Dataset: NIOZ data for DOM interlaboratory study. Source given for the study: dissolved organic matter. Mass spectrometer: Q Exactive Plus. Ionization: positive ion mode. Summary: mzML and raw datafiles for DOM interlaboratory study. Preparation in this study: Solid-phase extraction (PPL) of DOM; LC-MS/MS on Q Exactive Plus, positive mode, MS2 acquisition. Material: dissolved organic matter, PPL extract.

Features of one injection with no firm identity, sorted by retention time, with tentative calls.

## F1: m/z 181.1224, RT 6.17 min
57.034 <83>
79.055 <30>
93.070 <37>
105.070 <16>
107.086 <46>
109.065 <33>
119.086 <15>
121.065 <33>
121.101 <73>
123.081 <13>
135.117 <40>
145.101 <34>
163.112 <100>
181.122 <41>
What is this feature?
[M+H]+ of C11H16O2, probably Dihydroactinidiolide, CC1(C)CCCC2(C)OC(=O)C=C12. Class: Benzofurans.
Possible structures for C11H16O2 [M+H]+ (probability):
- Dihydroactinidiolide, CC1(C)CCCC2(C)OC(=O)C=C12, p=0.79
- other, p=0.21
Fragment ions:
- 57.034 C3H5O+ (loss of C8H12O)
- 79.055 C6H7+ (loss of C5H10O2)
- 93.070 C7H9+ (loss of C4H8O2)
- 105.070 C8H9+ (loss of C3H8O2)
- 107.086 C8H11+ (loss of C3H6O2)
- 109.065 C7H9O+ (loss of C4H8O)
- 119.086 C9H11+ (loss of C2H6O2)
- 121.065 C8H9O+ (loss of C3H8O)
- 121.101 C9H13+ (loss of C2H4O2)
- 123.081 C8H11O+ (loss of C3H6O)
- 135.117 C10H15+ (loss of CH2O2)
- 145.101 C11H13+ (loss of 2 H2O)
- 163.112 C11H15O+ (loss of H2O)
- 181.122 precursor

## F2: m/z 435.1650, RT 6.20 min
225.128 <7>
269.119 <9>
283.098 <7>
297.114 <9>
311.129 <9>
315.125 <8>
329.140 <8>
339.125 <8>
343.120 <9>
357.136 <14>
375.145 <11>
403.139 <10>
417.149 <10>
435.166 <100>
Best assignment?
C22H27O9+; most likely C22H26O9 as [M+H]+. No structure assigned.
Fragment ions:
- 225.128 C16H17O+
- 269.119 C17H17O3+ (loss of C5H10O6)
- 283.098 C17H15O4+ (loss of C5H12O5)
- 297.114 C18H17O4+ (loss of C4H10O5)
- 311.129 C19H19O4+ (loss of C3H8O5)
- 315.125 C18H19O5+ (loss of C4H8O4)
- 329.140 C19H21O5+ (loss of C3H6O4)
- 339.125 C20H19O5+ (loss of C2H8O4)
- 375.145 C20H23O7+ (loss of C2H4O2)
- 403.139 C21H23O8+ (loss of CH4O)
- 435.166 precursor

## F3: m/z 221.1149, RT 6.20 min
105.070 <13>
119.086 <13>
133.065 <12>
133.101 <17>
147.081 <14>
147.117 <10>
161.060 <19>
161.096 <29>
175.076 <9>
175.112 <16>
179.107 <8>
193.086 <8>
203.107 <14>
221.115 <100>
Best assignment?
C11H18NaO3+; most likely C11H18O3 as [M+Na]+. No structure assigned.
Fragment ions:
- 105.070 C8H9+ (loss of C3H9NaO3)
- 119.086 C9H11+ (loss of C2H7NaO3)
- 133.065 C9H9O+ (loss of C2H9NaO2)
- 133.101 C10H13+ (loss of CH5NaO3)
- 147.081 C10H11O+ (loss of CH7NaO2)
- 147.117 C11H15+ (loss of H3NaO3)
- 161.096 C11H13O+ (loss of H5NaO2)
- 179.107 C11H15O2+ (loss of H3NaO)
- 221.115 precursor

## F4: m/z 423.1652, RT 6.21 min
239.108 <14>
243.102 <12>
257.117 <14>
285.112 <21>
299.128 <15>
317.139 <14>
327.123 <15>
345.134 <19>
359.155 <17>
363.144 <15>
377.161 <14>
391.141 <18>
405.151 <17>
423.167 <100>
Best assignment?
C21H27O9+; most likely C21H26O9 as [M+H]+. No structure assigned.
Fragment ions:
- 239.108 C16H15O2+ (loss of C5H12O7)
- 243.102 C15H15O3+ (loss of C6H12O6)
- 257.117 C16H17O3+ (loss of C5H10O6)
- 285.112 C17H17O4+ (loss of C4H10O5)
- 299.128 C18H19O4+ (loss of C3H8O5)
- 317.139 C18H21O5+ (loss of C3H6O4)
- 327.123 C19H19O5+ (loss of C2H8O4)
- 345.134 C19H21O6+ (loss of C2H6O3)
- 363.144 C19H23O7+ (loss of C2H4O2)
- 377.161 C20H25O7+ (loss of CH2O2)
- 423.167 precursor

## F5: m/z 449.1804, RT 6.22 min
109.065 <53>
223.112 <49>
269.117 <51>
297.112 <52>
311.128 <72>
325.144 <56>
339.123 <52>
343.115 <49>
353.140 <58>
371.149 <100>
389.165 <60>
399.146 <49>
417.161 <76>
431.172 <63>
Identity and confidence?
Ion formula probably C23H29O9+.
Fragment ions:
- 109.065 C7H9O+
- 223.112 C16H15O+
- 269.117 C17H17O3+ (loss of C6H12O6)
- 297.112 C18H17O4+ (loss of C5H12O5)
- 311.128 C19H19O4+ (loss of C4H10O5)
- 325.144 C20H21O4+ (loss of C3H8O5)
- 353.140 C21H21O5+ (loss of C2H8O4)
- 371.149 C21H23O6+ (loss of C2H6O3)
- 399.146 C22H23O7+ (loss of CH6O2)
- 431.172 C23H27O8+ (loss of H2O)

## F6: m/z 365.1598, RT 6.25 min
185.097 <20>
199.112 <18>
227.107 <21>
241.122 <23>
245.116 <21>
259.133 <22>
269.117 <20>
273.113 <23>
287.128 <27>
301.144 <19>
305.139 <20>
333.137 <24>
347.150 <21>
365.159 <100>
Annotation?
C19H25O7+; most likely C19H24O7 as [M+H]+. No structure assigned.
Fragment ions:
- 185.097 C13H13O+ (loss of C6H12O6)
- 199.112 C14H15O+ (loss of C5H10O6)
- 227.107 C15H15O2+ (loss of C4H10O5)
- 241.122 C16H17O2+ (loss of C3H8O5)
- 273.113 C16H17O4+ (loss of C3H8O3)
- 301.144 C18H21O4+ (loss of CH2O2 + H2O)
- 305.139 C17H21O5+ (loss of C2H4O2)
- 347.150 C19H23O6+ (loss of H2O)
- 365.159 precursor

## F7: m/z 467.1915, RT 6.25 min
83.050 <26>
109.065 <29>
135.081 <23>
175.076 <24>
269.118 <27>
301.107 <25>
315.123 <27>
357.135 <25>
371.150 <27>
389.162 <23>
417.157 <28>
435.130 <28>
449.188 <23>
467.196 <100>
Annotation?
Ion formula probably C23H31O10+.
Fragment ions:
- 83.050 C5H7O+
- 109.065 C7H9O+
- 135.081 C9H11O+
- 175.076 C11H11O2+
- 269.118 C17H17O3+ (loss of C6H14O7)
- 301.107 C17H17O5+ (loss of C6H14O5)
- 357.135 C20H21O6+ (loss of C3H10O4)
- 371.150 C21H23O6+ (loss of C2H8O4)
- 389.162 C21H25O7+ (loss of C2H6O3)
- 467.196 precursor

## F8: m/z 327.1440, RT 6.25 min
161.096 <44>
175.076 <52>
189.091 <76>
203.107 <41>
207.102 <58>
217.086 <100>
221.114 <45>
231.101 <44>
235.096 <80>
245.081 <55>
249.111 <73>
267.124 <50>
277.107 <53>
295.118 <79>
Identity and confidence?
C16H23O7+; most likely C16H22O7 as [M+H]+. No structure assigned.
Fragment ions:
- 161.096 C11H13O+ (loss of C5H10O6)
- 175.076 C11H11O2+ (loss of C5H12O5)
- 189.091 C12H13O2+ (loss of C4H10O5)
- 203.107 C13H15O2+ (loss of C3H8O5)
- 207.102 C12H15O3+ (loss of C4H8O4)
- 217.086 C13H13O3+ (loss of C3H10O4)
- 245.081 C14H13O4+ (loss of C2H10O3)
- 267.124 C14H19O5+ (loss of C2H4O2)
- 277.107 C15H17O5+ (loss of CH6O2)
- 295.118 C15H19O6+ (loss of CH4O)
